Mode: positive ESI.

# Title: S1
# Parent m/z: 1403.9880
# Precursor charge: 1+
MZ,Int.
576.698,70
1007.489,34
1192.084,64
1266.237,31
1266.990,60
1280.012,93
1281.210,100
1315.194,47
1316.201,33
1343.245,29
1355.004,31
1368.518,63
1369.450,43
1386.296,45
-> Tentative composition C77H145O17P2+. This ion alone may not settle the call. Eluted at 25.0 min.

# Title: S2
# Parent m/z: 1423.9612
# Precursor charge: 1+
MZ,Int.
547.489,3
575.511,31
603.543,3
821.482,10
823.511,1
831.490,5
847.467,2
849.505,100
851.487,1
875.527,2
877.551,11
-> Tentative composition C77H142NaO17P2+. This scan alone may not settle the call. Much of the strong signal is not assigned to this ion. Eluted at 25.0 min.

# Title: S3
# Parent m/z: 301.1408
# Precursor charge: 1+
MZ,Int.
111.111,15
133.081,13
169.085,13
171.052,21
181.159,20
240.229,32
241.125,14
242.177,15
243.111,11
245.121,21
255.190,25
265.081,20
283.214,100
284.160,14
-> Tentative composition C16H22NaO4+. This scan alone may not settle the call. Much of the strong signal is not assigned to this ion. Eluted at 25.0 min.

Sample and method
Organism: Homo sapiens
Acquired on: LTQ Orbitrap Velos
Treatment: mock infection (no virus)
Extract: chloroform/methanol lipid phase (MPLEx)
Time: 24 h
Method: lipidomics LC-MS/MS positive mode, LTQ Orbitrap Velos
Material: hepatocarcinoma cell line cells
Dataset: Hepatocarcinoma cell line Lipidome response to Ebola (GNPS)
